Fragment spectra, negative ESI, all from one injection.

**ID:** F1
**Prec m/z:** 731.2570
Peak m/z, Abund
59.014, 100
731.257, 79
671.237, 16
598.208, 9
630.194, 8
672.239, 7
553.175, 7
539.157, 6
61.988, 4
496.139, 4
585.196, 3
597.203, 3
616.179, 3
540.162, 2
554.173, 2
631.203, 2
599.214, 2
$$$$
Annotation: Precursor loses C2H4O2 to 671.237. Fragments with one fitting formula: 59.014 C2H3O2-. No confident formula. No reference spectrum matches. Energy setting: 27.5.

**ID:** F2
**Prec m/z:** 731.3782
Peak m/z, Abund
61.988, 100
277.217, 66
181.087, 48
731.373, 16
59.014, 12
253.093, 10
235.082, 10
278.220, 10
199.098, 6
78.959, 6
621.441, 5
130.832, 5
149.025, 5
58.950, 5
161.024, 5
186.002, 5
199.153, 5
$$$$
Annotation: Fragments with one fitting formula: 59.014 C2H3O2-. No confident formula. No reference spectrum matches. Energy setting: 27.5.

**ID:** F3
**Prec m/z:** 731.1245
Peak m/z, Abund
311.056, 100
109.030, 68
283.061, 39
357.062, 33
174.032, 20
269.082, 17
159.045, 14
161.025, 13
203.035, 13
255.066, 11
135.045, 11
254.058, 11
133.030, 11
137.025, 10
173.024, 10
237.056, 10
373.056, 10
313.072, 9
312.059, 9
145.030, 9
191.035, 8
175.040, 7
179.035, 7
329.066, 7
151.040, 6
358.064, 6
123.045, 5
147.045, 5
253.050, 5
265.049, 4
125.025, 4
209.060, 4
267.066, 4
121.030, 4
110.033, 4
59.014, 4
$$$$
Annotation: Fragments with one fitting formula: 123.045 C7H7O2-, 109.030 C6H5O2-. Tentative formulas, best first: C36H27O17-, score 0.50. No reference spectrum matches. Energy setting: 27.5.

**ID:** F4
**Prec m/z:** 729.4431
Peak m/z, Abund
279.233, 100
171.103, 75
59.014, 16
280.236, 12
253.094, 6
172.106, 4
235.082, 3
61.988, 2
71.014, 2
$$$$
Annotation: Fragments with one fitting formula: 171.103 C9H15O3-, 59.014 C2H3O2-. No confident formula. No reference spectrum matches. Energy setting: 27.5.

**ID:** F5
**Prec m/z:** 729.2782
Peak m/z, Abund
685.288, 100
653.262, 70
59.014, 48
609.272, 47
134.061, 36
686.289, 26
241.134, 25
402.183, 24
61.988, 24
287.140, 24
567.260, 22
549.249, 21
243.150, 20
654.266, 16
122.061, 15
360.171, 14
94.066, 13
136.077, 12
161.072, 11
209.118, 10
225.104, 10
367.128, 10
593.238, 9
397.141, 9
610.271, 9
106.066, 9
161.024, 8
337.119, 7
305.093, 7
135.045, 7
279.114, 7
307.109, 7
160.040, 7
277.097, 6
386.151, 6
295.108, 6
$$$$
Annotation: Fragments with one fitting formula: 161.072 C9H9N2O-, 136.077 C8H10NO-, 122.061 C7H8NO-, 106.066 C7H8N-, 94.066 C6H8N-, 59.014 C2H3O2-. No confident formula. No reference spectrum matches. Energy setting: 27.5.

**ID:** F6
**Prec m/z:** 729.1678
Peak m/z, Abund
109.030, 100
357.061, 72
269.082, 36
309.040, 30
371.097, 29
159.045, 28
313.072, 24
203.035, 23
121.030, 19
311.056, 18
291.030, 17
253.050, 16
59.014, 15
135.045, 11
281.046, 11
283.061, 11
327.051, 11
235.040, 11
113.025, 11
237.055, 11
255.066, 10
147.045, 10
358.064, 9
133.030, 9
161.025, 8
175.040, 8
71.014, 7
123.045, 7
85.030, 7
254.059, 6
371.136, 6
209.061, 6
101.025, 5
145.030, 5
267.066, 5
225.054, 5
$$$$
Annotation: Tentative composition C34H33O18-. Energy setting: 27.5.
Peak formulas, by exact mass: 59.014 C2H3O2-; 71.014 C3H3O2-; 85.030 C4H5O2-; 101.025 C4H5O3-; 109.030 C6H5O2-; 113.025 C5H5O3-; 121.030 C7H5O2-; 123.045 C7H7O2-; 133.030 C8H5O2-; 135.045 C8H7O2-; 145.030 C9H5O2-; 147.045 C9H7O2-; 159.045 C10H7O2-; 161.025 C9H5O3-; 175.040 C10H7O3-; 203.035 C11H7O4-; 209.061 C14H9O2-; 253.050 C15H9O4-; 255.066 C15H11O4-; 269.082 C16H13O4-; 281.046 C16H9O5-; 283.061 C16H11O5-; 311.056 C17H11O6-; 313.072 C17H13O6-; 327.051 C17H11O7-; 357.061 C18H13O8-; 371.136 C17H23O9-

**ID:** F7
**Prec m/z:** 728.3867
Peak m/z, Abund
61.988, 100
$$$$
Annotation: Tentative formulas, best first: C36H58NO14-, score 0.73. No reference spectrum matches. Energy setting: 27.5.

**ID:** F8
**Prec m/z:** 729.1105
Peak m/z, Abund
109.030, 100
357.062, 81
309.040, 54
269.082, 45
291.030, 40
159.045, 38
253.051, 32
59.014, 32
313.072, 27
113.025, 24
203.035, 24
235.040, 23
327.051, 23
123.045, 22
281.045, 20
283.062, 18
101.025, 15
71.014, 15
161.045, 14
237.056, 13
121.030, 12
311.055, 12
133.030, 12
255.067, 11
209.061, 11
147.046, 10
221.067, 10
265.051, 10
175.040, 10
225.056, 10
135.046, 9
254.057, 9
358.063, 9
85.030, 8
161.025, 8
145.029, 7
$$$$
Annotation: Tentative composition C36H25O17-. Energy setting: 27.5.
Peak formulas, by exact mass: 59.014 C2H3O2-; 71.014 C3H3O2-; 85.030 C4H5O2-; 101.025 C4H5O3-; 109.030 C6H5O2-; 113.025 C5H5O3-; 121.030 C7H5O2-; 123.045 C7H7O2-; 133.030 C8H5O2-; 135.046 C8H7O2-; 145.029 C9H5O2-; 147.046 C9H7O2-; 159.045 C10H7O2-; 161.025 C9H5O3-; 161.045 C6H9O5-; 175.040 C10H7O3-; 203.035 C11H7O4-; 209.061 C14H9O2-; 225.056 C14H9O3-; 237.056 C15H9O3-; 253.051 C15H9O4-; 255.067 C15H11O4-; 265.051 C16H9O4-; 269.082 C16H13O4-; 281.045 C16H9O5-; 283.062 C16H11O5-; 309.040 C17H9O6-; 313.072 C17H13O6-; 357.062 C18H13O8-

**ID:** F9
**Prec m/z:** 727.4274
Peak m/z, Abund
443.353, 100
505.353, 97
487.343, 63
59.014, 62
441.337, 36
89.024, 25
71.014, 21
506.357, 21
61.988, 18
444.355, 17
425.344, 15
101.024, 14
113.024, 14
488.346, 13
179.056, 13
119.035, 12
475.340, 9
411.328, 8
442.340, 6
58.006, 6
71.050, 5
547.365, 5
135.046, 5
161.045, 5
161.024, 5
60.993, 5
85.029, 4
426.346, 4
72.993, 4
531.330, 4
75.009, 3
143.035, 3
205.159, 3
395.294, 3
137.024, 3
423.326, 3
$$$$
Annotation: The ion is C38H63O13-. Energy setting: 27.5.
Peak formulas, by exact mass: 59.014 C2H3O2-; 60.993 CHO3-; 71.014 C3H3O2-; 71.050 C4H7O-; 85.029 C4H5O2-; 89.024 C3H5O3-; 101.024 C4H5O3-; 113.024 C5H5O3-; 119.035 C4H7O4-; 135.046 C8H7O2-; 161.024 C9H5O3-; 161.045 C6H9O5-; 179.056 C6H11O6-; 411.328 C28H43O2-; 425.344 C29H45O2-; 505.353 C30H49O6-; 547.365 C32H51O7- (C6H12O6 lost)

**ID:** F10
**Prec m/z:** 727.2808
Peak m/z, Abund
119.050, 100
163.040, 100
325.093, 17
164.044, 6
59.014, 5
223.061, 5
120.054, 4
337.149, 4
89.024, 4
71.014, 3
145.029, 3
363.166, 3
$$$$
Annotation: Tentative composition C34H47O17-. Energy setting: 27.5.
Peak formulas, by exact mass: 59.014 C2H3O2-; 119.050 C8H7O-; 163.040 C9H7O3-; 223.061 C11H11O5-; 325.093 C15H17O8-

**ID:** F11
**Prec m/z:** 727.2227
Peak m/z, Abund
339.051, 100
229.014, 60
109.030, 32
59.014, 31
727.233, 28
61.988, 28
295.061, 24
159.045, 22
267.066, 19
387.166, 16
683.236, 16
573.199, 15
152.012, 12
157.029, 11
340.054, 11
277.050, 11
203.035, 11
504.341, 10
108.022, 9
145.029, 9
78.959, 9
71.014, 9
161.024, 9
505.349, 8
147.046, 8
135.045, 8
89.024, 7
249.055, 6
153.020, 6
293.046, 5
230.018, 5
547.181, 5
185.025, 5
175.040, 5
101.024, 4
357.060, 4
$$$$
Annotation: Precursor loses CO2 to 683.236. Fragments with one fitting formula: 109.030 C6H5O2-, 89.024 C3H5O3-, 71.014 C3H3O2-, 59.014 C2H3O2-. No confident formula. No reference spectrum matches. Energy setting: 27.5.

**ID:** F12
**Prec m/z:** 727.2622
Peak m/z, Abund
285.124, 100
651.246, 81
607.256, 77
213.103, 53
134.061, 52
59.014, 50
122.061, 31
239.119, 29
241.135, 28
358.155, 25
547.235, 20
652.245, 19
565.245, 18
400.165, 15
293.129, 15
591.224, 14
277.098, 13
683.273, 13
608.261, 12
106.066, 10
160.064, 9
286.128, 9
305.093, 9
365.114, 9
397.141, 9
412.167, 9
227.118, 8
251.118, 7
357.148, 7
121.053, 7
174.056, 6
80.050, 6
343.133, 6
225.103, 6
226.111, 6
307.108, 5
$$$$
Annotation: Likely Sao-PxB, C=CC1=C(C)C(=Cc2[nH]c(C3c4[nH]c(Cc5[nH]c(C=O)c(C)c5CCOC(=O)CC(=O)O)c(C)c4C(=O)C3C(=O)OC)c(CCC(=O)O)c2C)NC1=O or a close isomer (C38H40N4O11, [M-H]-). Energy setting: 27.5.
Possible structures for C38H40N4O11 [M-H]- (probability): Sao-PxB, C=CC1=C(C)C(=Cc2[nH]c(C3c4[nH]c(Cc5[nH]c(C=O)c(C)c5CCOC(=O)CC(=O)O)c(C)c4C(=O)C3C(=O)OC)c(CCC(=O)O)c2C)NC1=O (0.28); C=CC1=C(C)C(=Cc2[nH]c(C3c4[nH]c(Cc5[nH]c(C=O)c(C)c5CCOC(=O)CC(=O)OC)c(C)c4C(=O)C3C(=O)O)c(CCC(=O)O)c2C)NC1=O (in silico) (0.05); something else (0.67)
Peak formulas, by exact mass: 59.014 C2H3O2-; 80.050 C5H6N-; 106.066 C7H8N-; 122.061 C7H8NO-; 134.061 C8H8NO-; 174.056 C10H8NO2-; 213.103 C13H13N2O-; 239.119 C15H15N2O-; 241.135 C15H17N2O-; 277.098 C17H13N2O2-; 285.124 C16H17N2O3-; 293.129 C18H17N2O2-; 305.093 C18H13N2O3-; 358.155 C19H22N2O5-•; 397.141 C21H21N2O6-; 400.165 C21H24N2O6-•; 412.167 C25H22N3O3-; 591.224 C33H35O10- (C5H4N4O lost); 651.246 C36H35N4O8- (C2H4O3 lost); 652.245 C37H36N2O9-•; 683.273 C37H39N4O9- (CO2 lost)

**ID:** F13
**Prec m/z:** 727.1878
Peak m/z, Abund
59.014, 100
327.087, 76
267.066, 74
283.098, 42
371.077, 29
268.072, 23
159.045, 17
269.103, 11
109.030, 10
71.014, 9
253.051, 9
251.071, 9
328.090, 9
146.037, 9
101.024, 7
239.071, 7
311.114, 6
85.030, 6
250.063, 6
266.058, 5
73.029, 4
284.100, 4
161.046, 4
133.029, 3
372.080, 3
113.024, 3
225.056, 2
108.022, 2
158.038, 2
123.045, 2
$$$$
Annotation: Tentative composition C35H35O17-. Energy setting: 27.5.
Peak formulas, by exact mass: 59.014 C2H3O2-; 71.014 C3H3O2-; 73.029 C3H5O2-; 85.030 C4H5O2-; 101.024 C4H5O3-; 109.030 C6H5O2-; 159.045 C10H7O2-; 239.071 C15H11O3-; 253.051 C15H9O4-; 267.066 C16H11O4-; 269.103 C13H17O6-; 283.098 C17H15O4-; 311.114 C15H19O7-; 327.087 C18H15O6-; 371.077 C19H15O8-

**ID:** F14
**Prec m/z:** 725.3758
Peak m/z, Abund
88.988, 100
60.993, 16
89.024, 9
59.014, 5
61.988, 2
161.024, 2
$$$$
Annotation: Fragments with one fitting formula: 89.024 C3H5O3-, 59.014 C2H3O2-. No confident formula. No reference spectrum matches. Energy setting: 27.5.

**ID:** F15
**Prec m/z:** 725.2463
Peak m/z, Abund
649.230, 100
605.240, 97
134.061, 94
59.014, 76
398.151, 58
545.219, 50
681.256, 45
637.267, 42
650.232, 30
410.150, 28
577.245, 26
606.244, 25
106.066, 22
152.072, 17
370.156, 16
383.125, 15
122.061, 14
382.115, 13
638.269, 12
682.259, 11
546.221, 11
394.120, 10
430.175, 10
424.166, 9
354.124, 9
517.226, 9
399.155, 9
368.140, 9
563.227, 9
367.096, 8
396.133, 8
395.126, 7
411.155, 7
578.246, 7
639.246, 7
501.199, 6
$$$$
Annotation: Fragments with one fitting formula: 152.072 C8H10NO2-, 134.061 C8H8NO-, 122.061 C7H8NO-, 106.066 C7H8N-, 59.014 C2H3O2-. No confident formula. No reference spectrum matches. Energy setting: 27.5.

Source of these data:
Organism listed for the study: Perilla frutescens
MS platform: Q Exactive
Dataset: Reference metabolome of Perilla frutescens, several tissues, redundant spectra removed
